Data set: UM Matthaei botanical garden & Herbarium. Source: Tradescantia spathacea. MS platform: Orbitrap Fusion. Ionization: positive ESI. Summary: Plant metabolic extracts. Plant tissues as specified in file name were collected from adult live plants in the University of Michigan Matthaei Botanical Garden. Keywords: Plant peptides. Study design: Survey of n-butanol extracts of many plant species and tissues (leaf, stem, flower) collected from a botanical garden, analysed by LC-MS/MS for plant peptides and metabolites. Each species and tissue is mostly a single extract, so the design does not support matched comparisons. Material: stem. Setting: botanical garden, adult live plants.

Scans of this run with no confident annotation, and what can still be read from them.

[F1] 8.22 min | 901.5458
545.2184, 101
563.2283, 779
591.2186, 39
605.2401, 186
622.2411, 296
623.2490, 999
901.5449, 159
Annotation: [M+H]+ of C55H72N4O7; a weak lead is C=CC1=C(C)C2=NC1=CC1=NC(=C(CC)C1=CO)C=c1[nH]c3c(c1C)C(=O)C(O)(C(=O)OC)C=3C1=NC(=C2)C(C)C1CCC(=O)OCC=C(C)CCCC(C)CCCC(C)CCCC(C)C or something close to it. Estimated probability 0.51.
Structure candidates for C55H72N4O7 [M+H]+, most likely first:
- C=CC1=C(C)C2=NC1=CC1=NC(=C(CC)C1=CO)C=c1[nH]c3c(c1C)C(=O)C(O)(C(=O)OC)C=3C1=NC(=C2)C(C)C1CCC(=O)OCC=C(C)CCCC(C)CCCC(C)CCCC(C)C (0.51)
- none of these (0.49)
Assigned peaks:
- 545.2184: C33H29N4O4+
- 563.2283: C33H31N4O5+
- 605.2401: C35H33N4O6+
- 622.2411: C35H34N4O7+•
- 623.2490: C35H35N4O7+
- 901.5449: C55H73N4O7+ (precursor)

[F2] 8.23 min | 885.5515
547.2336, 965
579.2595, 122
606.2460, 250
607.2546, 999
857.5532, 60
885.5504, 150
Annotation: [M+H]+ of C55H72N4O6; a weak lead is Pheophytin-b, C=Cc1c(C)c2cc3nc(c4c5[nH]c(cc6nc(cc1[nH]2)C(C=O)=C6CC)c(C)c5C(=O)C4C(=O)OC)C(CCC(=O)OCC=C(C)CCCC(C)CCCC(C)CCCC(C)C)C3C or something close to it. Likely class: Tetrapyrroles and derivatives. Estimated probability 0.67.
Structure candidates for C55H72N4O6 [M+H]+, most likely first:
- Pheophytin-b, C=Cc1c(C)c2cc3nc(c4c5[nH]c(cc6nc(cc1[nH]2)C(C=O)=C6CC)c(C)c5C(=O)C4C(=O)OC)C(CCC(=O)OCC=C(C)CCCC(C)CCCC(C)CCCC(C)C)C3C (0.67)
- none of these (0.33)
Assigned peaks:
- 547.2336: C33H31N4O4+
- 579.2595: C34H35N4O5+
- 606.2460: C35H34N4O6+•
- 607.2546: C35H35N4O6+
- 885.5504: C55H73N4O6+ (precursor)

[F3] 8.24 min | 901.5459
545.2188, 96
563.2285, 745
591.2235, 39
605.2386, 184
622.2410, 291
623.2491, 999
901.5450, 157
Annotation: [M+H]+ of C55H72N4O7; a weak lead is C=CC1=C(C)C2=NC1=CC1=NC(=C(CC)C1=CO)C=c1[nH]c3c(c1C)C(=O)C(O)(C(=O)OC)C=3C1=NC(=C2)C(C)C1CCC(=O)OCC=C(C)CCCC(C)CCCC(C)CCCC(C)C or something close to it. Estimated probability 0.51.
Structure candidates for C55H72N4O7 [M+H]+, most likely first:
- C=CC1=C(C)C2=NC1=CC1=NC(=C(CC)C1=CO)C=c1[nH]c3c(c1C)C(=O)C(O)(C(=O)OC)C=3C1=NC(=C2)C(C)C1CCC(=O)OCC=C(C)CCCC(C)CCCC(C)CCCC(C)C (0.51)
- none of these (0.49)
Assigned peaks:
- 545.2188: C33H29N4O4+
- 563.2285: C33H31N4O5+
- 605.2386: C35H33N4O6+
- 622.2410: C35H34N4O7+•
- 623.2491: C35H35N4O7+
- 901.5450: C55H73N4O7+ (precursor)

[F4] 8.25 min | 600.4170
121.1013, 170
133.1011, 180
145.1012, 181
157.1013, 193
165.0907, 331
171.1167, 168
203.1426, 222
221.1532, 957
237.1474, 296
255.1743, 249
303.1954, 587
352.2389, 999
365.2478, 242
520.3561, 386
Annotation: Low-mass fragments fit 171.1167 C13H15+, 157.1013 C12H13+, 145.1012 C11H13+, 133.1011 C10H13+, 121.1013 C9H13+.

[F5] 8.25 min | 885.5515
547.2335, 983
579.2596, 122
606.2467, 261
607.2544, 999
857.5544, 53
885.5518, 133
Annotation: [M+H]+ of C55H72N4O6; a weak lead is Pheophytin-b, C=Cc1c(C)c2cc3nc(c4c5[nH]c(cc6nc(cc1[nH]2)C(C=O)=C6CC)c(C)c5C(=O)C4C(=O)OC)C(CCC(=O)OCC=C(C)CCCC(C)CCCC(C)CCCC(C)C)C3C or something close to it. Likely class: Tetrapyrroles and derivatives. Estimated probability 0.67.
Structure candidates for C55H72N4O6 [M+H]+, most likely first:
- Pheophytin-b, C=Cc1c(C)c2cc3nc(c4c5[nH]c(cc6nc(cc1[nH]2)C(C=O)=C6CC)c(C)c5C(=O)C4C(=O)OC)C(CCC(=O)OCC=C(C)CCCC(C)CCCC(C)CCCC(C)C)C3C (0.67)
- none of these (0.33)
Assigned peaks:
- 547.2335: C33H31N4O4+
- 579.2596: C34H35N4O5+
- 606.2467: C35H34N4O6+•
- 607.2544: C35H35N4O6+
- 857.5544: C54H73N4O5+ (loss of CO)
- 885.5518: C55H73N4O6+ (precursor)

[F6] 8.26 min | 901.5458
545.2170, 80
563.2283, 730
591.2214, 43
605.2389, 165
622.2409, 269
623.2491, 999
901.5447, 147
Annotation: [M+H]+ of C55H72N4O7; a weak lead is C=CC1=C(C)C2=NC1=CC1=NC(=C(CC)C1=CO)C=c1[nH]c3c(c1C)C(=O)C(O)(C(=O)OC)C=3C1=NC(=C2)C(C)C1CCC(=O)OCC=C(C)CCCC(C)CCCC(C)CCCC(C)C or something close to it. Estimated probability 0.51.
Structure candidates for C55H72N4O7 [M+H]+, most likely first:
- C=CC1=C(C)C2=NC1=CC1=NC(=C(CC)C1=CO)C=c1[nH]c3c(c1C)C(=O)C(O)(C(=O)OC)C=3C1=NC(=C2)C(C)C1CCC(=O)OCC=C(C)CCCC(C)CCCC(C)CCCC(C)C (0.51)
- none of these (0.49)
Assigned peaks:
- 545.2170: C33H29N4O4+
- 563.2283: C33H31N4O5+
- 591.2214: C34H31N4O6+
- 605.2389: C35H33N4O6+
- 622.2409: C35H34N4O7+•
- 623.2491: C35H35N4O7+
- 901.5447: C55H73N4O7+ (precursor)

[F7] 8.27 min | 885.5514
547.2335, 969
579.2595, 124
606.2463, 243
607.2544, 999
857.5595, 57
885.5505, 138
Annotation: [M+H]+ of C55H72N4O6; a weak lead is Pheophytin-b, C=Cc1c(C)c2cc3nc(c4c5[nH]c(cc6nc(cc1[nH]2)C(C=O)=C6CC)c(C)c5C(=O)C4C(=O)OC)C(CCC(=O)OCC=C(C)CCCC(C)CCCC(C)CCCC(C)C)C3C or something close to it. Likely class: Tetrapyrroles and derivatives. Estimated probability 0.67.
Structure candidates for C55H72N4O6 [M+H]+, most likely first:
- Pheophytin-b, C=Cc1c(C)c2cc3nc(c4c5[nH]c(cc6nc(cc1[nH]2)C(C=O)=C6CC)c(C)c5C(=O)C4C(=O)OC)C(CCC(=O)OCC=C(C)CCCC(C)CCCC(C)CCCC(C)C)C3C (0.67)
- none of these (0.33)
Assigned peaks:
- 547.2335: C33H31N4O4+
- 579.2595: C34H35N4O5+
- 606.2463: C35H34N4O6+•
- 607.2544: C35H35N4O6+
- 857.5595: C54H73N4O5+ (loss of CO)
- 885.5505: C55H73N4O6+ (precursor)

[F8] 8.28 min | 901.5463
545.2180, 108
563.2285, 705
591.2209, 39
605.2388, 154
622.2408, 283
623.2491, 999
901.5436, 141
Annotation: [M+H]+ of C55H72N4O7; a weak lead is C=CC1=C(C)C2=NC1=CC1=NC(=C(CC)C1=CO)C=c1[nH]c3c(c1C)C(=O)C(O)(C(=O)OC)C=3C1=NC(=C2)C(C)C1CCC(=O)OCC=C(C)CCCC(C)CCCC(C)CCCC(C)C or something close to it. Estimated probability 0.51.
Structure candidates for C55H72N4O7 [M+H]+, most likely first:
- C=CC1=C(C)C2=NC1=CC1=NC(=C(CC)C1=CO)C=c1[nH]c3c(c1C)C(=O)C(O)(C(=O)OC)C=3C1=NC(=C2)C(C)C1CCC(=O)OCC=C(C)CCCC(C)CCCC(C)CCCC(C)C (0.51)
- none of these (0.49)
Assigned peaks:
- 545.2180: C33H29N4O4+
- 563.2285: C33H31N4O5+
- 605.2388: C35H33N4O6+
- 622.2408: C35H34N4O7+•
- 623.2491: C35H35N4O7+
- 901.5436: C55H73N4O7+ (precursor)

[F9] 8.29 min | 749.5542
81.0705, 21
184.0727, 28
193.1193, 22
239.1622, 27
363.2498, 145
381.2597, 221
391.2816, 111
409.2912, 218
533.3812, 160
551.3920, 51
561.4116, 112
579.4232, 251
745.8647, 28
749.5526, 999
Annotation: Ranked ion formulas (unconfirmed): C39H77N2O11+ (90% of fragment height). Low-mass fragments fit 81.0705 C6H9+.

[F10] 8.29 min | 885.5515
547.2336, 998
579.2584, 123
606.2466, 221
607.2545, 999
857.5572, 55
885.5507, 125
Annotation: [M+H]+ of C55H72N4O6; a weak lead is Pheophytin-b, C=Cc1c(C)c2cc3nc(c4c5[nH]c(cc6nc(cc1[nH]2)C(C=O)=C6CC)c(C)c5C(=O)C4C(=O)OC)C(CCC(=O)OCC=C(C)CCCC(C)CCCC(C)CCCC(C)C)C3C or something close to it. Likely class: Tetrapyrroles and derivatives. Estimated probability 0.67.
Structure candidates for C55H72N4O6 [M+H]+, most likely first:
- Pheophytin-b, C=Cc1c(C)c2cc3nc(c4c5[nH]c(cc6nc(cc1[nH]2)C(C=O)=C6CC)c(C)c5C(=O)C4C(=O)OC)C(CCC(=O)OCC=C(C)CCCC(C)CCCC(C)CCCC(C)C)C3C (0.67)
- none of these (0.33)
Assigned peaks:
- 547.2336: C33H31N4O4+
- 579.2584: C34H35N4O5+
- 606.2466: C35H34N4O6+•
- 607.2545: C35H35N4O6+
- 857.5572: C54H73N4O5+ (loss of CO)
- 885.5507: C55H73N4O6+ (precursor)

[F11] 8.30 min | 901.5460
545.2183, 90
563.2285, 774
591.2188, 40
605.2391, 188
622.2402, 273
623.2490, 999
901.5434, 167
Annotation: [M+H]+ of C55H72N4O7; a weak lead is C=CC1=C(C)C2=NC1=CC1=NC(=C(CC)C1=CO)C=c1[nH]c3c(c1C)C(=O)C(O)(C(=O)OC)C=3C1=NC(=C2)C(C)C1CCC(=O)OCC=C(C)CCCC(C)CCCC(C)CCCC(C)C or something close to it. Estimated probability 0.51.
Structure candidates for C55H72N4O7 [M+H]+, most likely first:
- C=CC1=C(C)C2=NC1=CC1=NC(=C(CC)C1=CO)C=c1[nH]c3c(c1C)C(=O)C(O)(C(=O)OC)C=3C1=NC(=C2)C(C)C1CCC(=O)OCC=C(C)CCCC(C)CCCC(C)CCCC(C)C (0.51)
- none of these (0.49)
Assigned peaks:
- 545.2183: C33H29N4O4+
- 563.2285: C33H31N4O5+
- 605.2391: C35H33N4O6+
- 622.2402: C35H34N4O7+•
- 623.2490: C35H35N4O7+
- 901.5434: C55H73N4O7+ (precursor)

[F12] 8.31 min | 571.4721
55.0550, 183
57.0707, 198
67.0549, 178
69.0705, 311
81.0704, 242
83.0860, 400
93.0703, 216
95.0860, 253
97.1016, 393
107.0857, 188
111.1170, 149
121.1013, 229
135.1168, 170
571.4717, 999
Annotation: Tentative composition C37H63O4+.
Assigned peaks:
- 55.0550: C4H7+
- 57.0707: C4H9+
- 67.0549: C5H7+
- 69.0705: C5H9+
- 81.0704: C6H9+
- 83.0860: C6H11+
- 93.0703: C7H9+
- 95.0860: C7H11+
- 97.1016: C7H13+
- 107.0857: C8H11+
- 111.1170: C8H15+
- 121.1013: C9H13+
- 135.1168: C10H15+
- 571.4717: C37H63O4+ (precursor)

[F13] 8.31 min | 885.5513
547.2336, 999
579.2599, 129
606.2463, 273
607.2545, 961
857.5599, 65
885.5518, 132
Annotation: [M+H]+ of C55H72N4O6; a weak lead is Pheophytin-b, C=Cc1c(C)c2cc3nc(c4c5[nH]c(cc6nc(cc1[nH]2)C(C=O)=C6CC)c(C)c5C(=O)C4C(=O)OC)C(CCC(=O)OCC=C(C)CCCC(C)CCCC(C)CCCC(C)C)C3C or something close to it. Likely class: Tetrapyrroles and derivatives. Estimated probability 0.67.
Structure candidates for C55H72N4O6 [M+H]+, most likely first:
- Pheophytin-b, C=Cc1c(C)c2cc3nc(c4c5[nH]c(cc6nc(cc1[nH]2)C(C=O)=C6CC)c(C)c5C(=O)C4C(=O)OC)C(CCC(=O)OCC=C(C)CCCC(C)CCCC(C)CCCC(C)C)C3C (0.67)
- none of these (0.33)
Assigned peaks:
- 547.2336: C33H31N4O4+
- 579.2599: C34H35N4O5+
- 606.2463: C35H34N4O6+•
- 607.2545: C35H35N4O6+
- 857.5599: C54H73N4O5+ (loss of CO)
- 885.5518: C55H73N4O6+ (precursor)

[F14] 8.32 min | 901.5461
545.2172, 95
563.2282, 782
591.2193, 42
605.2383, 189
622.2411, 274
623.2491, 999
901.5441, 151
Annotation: [M+H]+ of C55H72N4O7; a weak lead is C=CC1=C(C)C2=NC1=CC1=NC(=C(CC)C1=CO)C=c1[nH]c3c(c1C)C(=O)C(O)(C(=O)OC)C=3C1=NC(=C2)C(C)C1CCC(=O)OCC=C(C)CCCC(C)CCCC(C)CCCC(C)C or something close to it. Estimated probability 0.51.
Structure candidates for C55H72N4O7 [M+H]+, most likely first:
- C=CC1=C(C)C2=NC1=CC1=NC(=C(CC)C1=CO)C=c1[nH]c3c(c1C)C(=O)C(O)(C(=O)OC)C=3C1=NC(=C2)C(C)C1CCC(=O)OCC=C(C)CCCC(C)CCCC(C)CCCC(C)C (0.51)
- none of these (0.49)
Assigned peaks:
- 545.2172: C33H29N4O4+
- 563.2282: C33H31N4O5+
- 605.2383: C35H33N4O6+
- 622.2411: C35H34N4O7+•
- 623.2491: C35H35N4O7+
- 901.5441: C55H73N4O7+ (precursor)

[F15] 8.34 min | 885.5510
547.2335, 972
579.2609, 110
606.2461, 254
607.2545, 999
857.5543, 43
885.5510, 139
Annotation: [M+H]+ of C55H72N4O6; a weak lead is Pheophytin-b, C=Cc1c(C)c2cc3nc(c4c5[nH]c(cc6nc(cc1[nH]2)C(C=O)=C6CC)c(C)c5C(=O)C4C(=O)OC)C(CCC(=O)OCC=C(C)CCCC(C)CCCC(C)CCCC(C)C)C3C or something close to it. Likely class: Tetrapyrroles and derivatives. Estimated probability 0.67.
Structure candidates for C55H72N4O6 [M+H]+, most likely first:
- Pheophytin-b, C=Cc1c(C)c2cc3nc(c4c5[nH]c(cc6nc(cc1[nH]2)C(C=O)=C6CC)c(C)c5C(=O)C4C(=O)OC)C(CCC(=O)OCC=C(C)CCCC(C)CCCC(C)CCCC(C)C)C3C (0.67)
- none of these (0.33)
Assigned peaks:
- 547.2335: C33H31N4O4+
- 579.2609: C34H35N4O5+
- 606.2461: C35H34N4O6+•
- 607.2545: C35H35N4O6+
- 857.5543: C54H73N4O5+ (loss of CO)
- 885.5510: C55H73N4O6+ (precursor)

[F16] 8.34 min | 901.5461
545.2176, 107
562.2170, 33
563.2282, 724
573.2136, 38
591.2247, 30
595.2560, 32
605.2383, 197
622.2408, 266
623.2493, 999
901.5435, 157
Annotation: [M+H]+ of C55H72N4O7; a weak lead is C=CC1=C(C)C2=NC1=CC1=NC(=C(CC)C1=CO)C=c1[nH]c3c(c1C)C(=O)C(O)(C(=O)OC)C=3C1=NC(=C2)C(C)C1CCC(=O)OCC=C(C)CCCC(C)CCCC(C)CCCC(C)C or something close to it. Estimated probability 0.51.
Structure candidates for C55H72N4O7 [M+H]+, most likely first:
- C=CC1=C(C)C2=NC1=CC1=NC(=C(CC)C1=CO)C=c1[nH]c3c(c1C)C(=O)C(O)(C(=O)OC)C=3C1=NC(=C2)C(C)C1CCC(=O)OCC=C(C)CCCC(C)CCCC(C)CCCC(C)C (0.51)
- none of these (0.49)
Assigned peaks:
- 545.2176: C33H29N4O4+
- 563.2282: C33H31N4O5+
- 605.2383: C35H33N4O6+
- 622.2408: C35H34N4O7+•
- 623.2493: C35H35N4O7+
- 901.5435: C55H73N4O7+ (precursor)

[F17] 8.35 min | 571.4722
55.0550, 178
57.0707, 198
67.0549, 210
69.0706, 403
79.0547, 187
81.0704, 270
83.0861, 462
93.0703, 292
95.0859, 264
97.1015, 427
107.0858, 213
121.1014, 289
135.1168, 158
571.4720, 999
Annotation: Tentative composition C37H63O4+.
Assigned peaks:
- 55.0550: C4H7+
- 57.0707: C4H9+
- 67.0549: C5H7+
- 69.0706: C5H9+
- 79.0547: C6H7+
- 81.0704: C6H9+
- 83.0861: C6H11+
- 93.0703: C7H9+
- 95.0859: C7H11+
- 97.1015: C7H13+
- 107.0858: C8H11+
- 121.1014: C9H13+
- 135.1168: C10H15+
- 571.4720: C37H63O4+ (precursor)

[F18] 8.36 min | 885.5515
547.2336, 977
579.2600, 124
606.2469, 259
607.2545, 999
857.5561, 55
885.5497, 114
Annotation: [M+H]+ of C55H72N4O6; a weak lead is Pheophytin-b, C=Cc1c(C)c2cc3nc(c4c5[nH]c(cc6nc(cc1[nH]2)C(C=O)=C6CC)c(C)c5C(=O)C4C(=O)OC)C(CCC(=O)OCC=C(C)CCCC(C)CCCC(C)CCCC(C)C)C3C or something close to it. Estimated probability 0.67.
Structure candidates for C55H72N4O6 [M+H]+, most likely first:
- Pheophytin-b, C=Cc1c(C)c2cc3nc(c4c5[nH]c(cc6nc(cc1[nH]2)C(C=O)=C6CC)c(C)c5C(=O)C4C(=O)OC)C(CCC(=O)OCC=C(C)CCCC(C)CCCC(C)CCCC(C)C)C3C (0.67)
- none of these (0.33)
Assigned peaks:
- 547.2336: C33H31N4O4+
- 579.2600: C34H35N4O5+
- 606.2469: C35H34N4O6+•
- 607.2545: C35H35N4O6+
- 857.5561: C54H73N4O5+ (loss of CO)
- 885.5497: C55H73N4O6+ (precursor)

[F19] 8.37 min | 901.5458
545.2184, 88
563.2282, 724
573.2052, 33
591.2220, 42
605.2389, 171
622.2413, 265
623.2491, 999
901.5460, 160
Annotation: [M+H]+ of C55H72N4O7; a weak lead is C=CC1=C(C)C2=NC1=CC1=NC(=C(CC)C1=CO)C=c1[nH]c3c(c1C)C(=O)C(O)(C(=O)OC)C=3C1=NC(=C2)C(C)C1CCC(=O)OCC=C(C)CCCC(C)CCCC(C)CCCC(C)C or something close to it. Estimated probability 0.51.
Structure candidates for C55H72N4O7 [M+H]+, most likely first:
- C=CC1=C(C)C2=NC1=CC1=NC(=C(CC)C1=CO)C=c1[nH]c3c(c1C)C(=O)C(O)(C(=O)OC)C=3C1=NC(=C2)C(C)C1CCC(=O)OCC=C(C)CCCC(C)CCCC(C)CCCC(C)C (0.51)
- none of these (0.49)
Assigned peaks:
- 545.2184: C33H29N4O4+
- 563.2282: C33H31N4O5+
- 591.2220: C34H31N4O6+
- 605.2389: C35H33N4O6+
- 622.2413: C35H34N4O7+•
- 623.2491: C35H35N4O7+
- 901.5460: C55H73N4O7+ (precursor)

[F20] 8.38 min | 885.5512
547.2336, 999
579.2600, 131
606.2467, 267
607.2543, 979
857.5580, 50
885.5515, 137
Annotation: [M+H]+ of C55H72N4O6; a weak lead is Pheophytin-b, C=Cc1c(C)c2cc3nc(c4c5[nH]c(cc6nc(cc1[nH]2)C(C=O)=C6CC)c(C)c5C(=O)C4C(=O)OC)C(CCC(=O)OCC=C(C)CCCC(C)CCCC(C)CCCC(C)C)C3C or something close to it. Likely class: Tetrapyrroles and derivatives. Estimated probability 0.67.
Structure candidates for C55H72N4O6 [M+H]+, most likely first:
- Pheophytin-b, C=Cc1c(C)c2cc3nc(c4c5[nH]c(cc6nc(cc1[nH]2)C(C=O)=C6CC)c(C)c5C(=O)C4C(=O)OC)C(CCC(=O)OCC=C(C)CCCC(C)CCCC(C)CCCC(C)C)C3C (0.67)
- none of these (0.33)
Assigned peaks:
- 547.2336: C33H31N4O4+
- 579.2600: C34H35N4O5+
- 606.2467: C35H34N4O6+•
- 607.2543: C35H35N4O6+
- 857.5580: C54H73N4O5+ (loss of CO)
- 885.5515: C55H73N4O6+ (precursor)

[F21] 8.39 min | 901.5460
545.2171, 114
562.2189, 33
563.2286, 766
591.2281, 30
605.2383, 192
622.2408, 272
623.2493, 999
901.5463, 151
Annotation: [M+H]+ of C55H72N4O7; a weak lead is C=CC1=C(C)C2=NC1=CC1=NC(=C(CC)C1=CO)C=c1[nH]c3c(c1C)C(=O)C(O)(C(=O)OC)C=3C1=NC(=C2)C(C)C1CCC(=O)OCC=C(C)CCCC(C)CCCC(C)CCCC(C)C or something close to it. Estimated probability 0.51.
Structure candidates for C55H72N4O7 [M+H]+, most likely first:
- C=CC1=C(C)C2=NC1=CC1=NC(=C(CC)C1=CO)C=c1[nH]c3c(c1C)C(=O)C(O)(C(=O)OC)C=3C1=NC(=C2)C(C)C1CCC(=O)OCC=C(C)CCCC(C)CCCC(C)CCCC(C)C (0.51)
- none of these (0.49)
Assigned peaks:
- 545.2171: C33H29N4O4+
- 563.2286: C33H31N4O5+
- 605.2383: C35H33N4O6+
- 622.2408: C35H34N4O7+•
- 623.2493: C35H35N4O7+
- 901.5463: C55H73N4O7+ (precursor)

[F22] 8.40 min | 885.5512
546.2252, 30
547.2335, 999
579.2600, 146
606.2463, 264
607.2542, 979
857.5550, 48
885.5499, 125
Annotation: [M+H]+ of C55H72N4O6; a weak lead is Pheophytin-b, C=Cc1c(C)c2cc3nc(c4c5[nH]c(cc6nc(cc1[nH]2)C(C=O)=C6CC)c(C)c5C(=O)C4C(=O)OC)C(CCC(=O)OCC=C(C)CCCC(C)CCCC(C)CCCC(C)C)C3C or something close to it. Likely class: Tetrapyrroles and derivatives. Estimated probability 0.67.
Structure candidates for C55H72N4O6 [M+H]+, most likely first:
- Pheophytin-b, C=Cc1c(C)c2cc3nc(c4c5[nH]c(cc6nc(cc1[nH]2)C(C=O)=C6CC)c(C)c5C(=O)C4C(=O)OC)C(CCC(=O)OCC=C(C)CCCC(C)CCCC(C)CCCC(C)C)C3C (0.67)
- none of these (0.33)
Assigned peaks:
- 547.2335: C33H31N4O4+
- 579.2600: C34H35N4O5+
- 606.2463: C35H34N4O6+•
- 607.2542: C35H35N4O6+
- 857.5550: C54H73N4O5+ (loss of CO)
- 885.5499: C55H73N4O6+ (precursor)

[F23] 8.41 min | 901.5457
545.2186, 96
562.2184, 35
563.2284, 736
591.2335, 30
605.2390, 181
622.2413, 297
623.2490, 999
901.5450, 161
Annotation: [M+H]+ of C55H72N4O7; a weak lead is C=CC1=C(C)C2=NC1=CC1=NC(=C(CC)C1=CO)C=c1[nH]c3c(c1C)C(=O)C(O)(C(=O)OC)C=3C1=NC(=C2)C(C)C1CCC(=O)OCC=C(C)CCCC(C)CCCC(C)CCCC(C)C or something close to it. Estimated probability 0.51.
Structure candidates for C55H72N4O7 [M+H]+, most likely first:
- C=CC1=C(C)C2=NC1=CC1=NC(=C(CC)C1=CO)C=c1[nH]c3c(c1C)C(=O)C(O)(C(=O)OC)C=3C1=NC(=C2)C(C)C1CCC(=O)OCC=C(C)CCCC(C)CCCC(C)CCCC(C)C (0.51)
- none of these (0.49)
Assigned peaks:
- 545.2186: C33H29N4O4+
- 563.2284: C33H31N4O5+
- 605.2390: C35H33N4O6+
- 622.2413: C35H34N4O7+•
- 623.2490: C35H35N4O7+
- 901.5450: C55H73N4O7+ (precursor)

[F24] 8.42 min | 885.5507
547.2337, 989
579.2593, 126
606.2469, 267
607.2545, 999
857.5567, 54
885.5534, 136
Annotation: [M+H]+ of C55H72N4O6; a weak lead is Pheophytin-b, C=Cc1c(C)c2cc3nc(c4c5[nH]c(cc6nc(cc1[nH]2)C(C=O)=C6CC)c(C)c5C(=O)C4C(=O)OC)C(CCC(=O)OCC=C(C)CCCC(C)CCCC(C)CCCC(C)C)C3C or something close to it. Likely class: Tetrapyrroles and derivatives. Estimated probability 0.67.
Structure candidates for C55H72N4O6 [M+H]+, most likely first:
- Pheophytin-b, C=Cc1c(C)c2cc3nc(c4c5[nH]c(cc6nc(cc1[nH]2)C(C=O)=C6CC)c(C)c5C(=O)C4C(=O)OC)C(CCC(=O)OCC=C(C)CCCC(C)CCCC(C)CCCC(C)C)C3C (0.67)
- none of these (0.33)
Assigned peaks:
- 547.2337: C33H31N4O4+
- 579.2593: C34H35N4O5+
- 606.2469: C35H34N4O6+•
- 607.2545: C35H35N4O6+
- 857.5567: C54H73N4O5+ (loss of CO)
- 885.5534: C55H73N4O6+ (precursor)

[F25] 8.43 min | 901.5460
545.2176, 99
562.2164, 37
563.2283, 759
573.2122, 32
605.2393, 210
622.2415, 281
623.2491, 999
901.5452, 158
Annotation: [M+H]+ of C55H72N4O7; a weak lead is C=CC1=C(C)C2=NC1=CC1=NC(=C(CC)C1=CO)C=c1[nH]c3c(c1C)C(=O)C(O)(C(=O)OC)C=3C1=NC(=C2)C(C)C1CCC(=O)OCC=C(C)CCCC(C)CCCC(C)CCCC(C)C or something close to it. Estimated probability 0.51.
Structure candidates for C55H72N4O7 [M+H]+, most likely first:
- C=CC1=C(C)C2=NC1=CC1=NC(=C(CC)C1=CO)C=c1[nH]c3c(c1C)C(=O)C(O)(C(=O)OC)C=3C1=NC(=C2)C(C)C1CCC(=O)OCC=C(C)CCCC(C)CCCC(C)CCCC(C)C (0.51)
- none of these (0.49)
Assigned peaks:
- 545.2176: C33H29N4O4+
- 563.2283: C33H31N4O5+
- 605.2393: C35H33N4O6+
- 622.2415: C35H34N4O7+•
- 623.2491: C35H35N4O7+
- 901.5452: C55H73N4O7+ (precursor)

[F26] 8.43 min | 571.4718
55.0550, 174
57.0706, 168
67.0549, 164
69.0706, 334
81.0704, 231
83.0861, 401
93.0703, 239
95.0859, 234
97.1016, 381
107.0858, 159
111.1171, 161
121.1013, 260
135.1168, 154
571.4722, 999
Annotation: Tentative composition C37H63O4+.
Assigned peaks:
- 55.0550: C4H7+
- 57.0706: C4H9+
- 67.0549: C5H7+
- 69.0706: C5H9+
- 81.0704: C6H9+
- 83.0861: C6H11+
- 93.0703: C7H9+
- 95.0859: C7H11+
- 97.1016: C7H13+
- 107.0858: C8H11+
- 111.1171: C8H15+
- 121.1013: C9H13+
- 135.1168: C10H15+
- 571.4722: C37H63O4+ (precursor)

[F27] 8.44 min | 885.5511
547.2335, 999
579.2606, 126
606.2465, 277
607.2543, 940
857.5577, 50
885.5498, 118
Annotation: [M+H]+ of C55H72N4O6; a weak lead is Pheophytin-b, C=Cc1c(C)c2cc3nc(c4c5[nH]c(cc6nc(cc1[nH]2)C(C=O)=C6CC)c(C)c5C(=O)C4C(=O)OC)C(CCC(=O)OCC=C(C)CCCC(C)CCCC(C)CCCC(C)C)C3C or something close to it. Likely class: Tetrapyrroles and derivatives. Estimated probability 0.67.
Structure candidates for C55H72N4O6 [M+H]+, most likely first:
- Pheophytin-b, C=Cc1c(C)c2cc3nc(c4c5[nH]c(cc6nc(cc1[nH]2)C(C=O)=C6CC)c(C)c5C(=O)C4C(=O)OC)C(CCC(=O)OCC=C(C)CCCC(C)CCCC(C)CCCC(C)C)C3C (0.67)
- none of these (0.33)
Assigned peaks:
- 547.2335: C33H31N4O4+
- 579.2606: C34H35N4O5+
- 606.2465: C35H34N4O6+•
- 607.2543: C35H35N4O6+
- 857.5577: C54H73N4O5+ (loss of CO)
- 885.5498: C55H73N4O6+ (precursor)

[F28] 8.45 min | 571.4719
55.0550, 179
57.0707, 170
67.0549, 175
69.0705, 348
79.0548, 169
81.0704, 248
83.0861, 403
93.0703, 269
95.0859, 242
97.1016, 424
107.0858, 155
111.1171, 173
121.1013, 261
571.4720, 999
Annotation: Tentative composition C37H63O4+.
Assigned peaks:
- 55.0550: C4H7+
- 57.0707: C4H9+
- 67.0549: C5H7+
- 69.0705: C5H9+
- 79.0548: C6H7+
- 81.0704: C6H9+
- 83.0861: C6H11+
- 93.0703: C7H9+
- 95.0859: C7H11+
- 97.1016: C7H13+
- 107.0858: C8H11+
- 111.1171: C8H15+
- 121.1013: C9H13+
- 571.4720: C37H63O4+ (precursor)

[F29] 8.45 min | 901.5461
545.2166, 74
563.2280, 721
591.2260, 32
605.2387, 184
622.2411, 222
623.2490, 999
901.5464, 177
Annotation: [M+H]+ of C55H72N4O7; a weak lead is C=CC1=C(C)C2=NC1=CC1=NC(=C(CC)C1=CO)C=c1[nH]c3c(c1C)C(=O)C(O)(C(=O)OC)C=3C1=NC(=C2)C(C)C1CCC(=O)OCC=C(C)CCCC(C)CCCC(C)CCCC(C)C or something close to it. Estimated probability 0.51.
Structure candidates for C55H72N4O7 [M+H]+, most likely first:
- C=CC1=C(C)C2=NC1=CC1=NC(=C(CC)C1=CO)C=c1[nH]c3c(c1C)C(=O)C(O)(C(=O)OC)C=3C1=NC(=C2)C(C)C1CCC(=O)OCC=C(C)CCCC(C)CCCC(C)CCCC(C)C (0.51)
- none of these (0.49)
Assigned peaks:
- 563.2280: C33H31N4O5+
- 605.2387: C35H33N4O6+
- 622.2411: C35H34N4O7+•
- 623.2490: C35H35N4O7+
- 901.5464: C55H73N4O7+ (precursor)
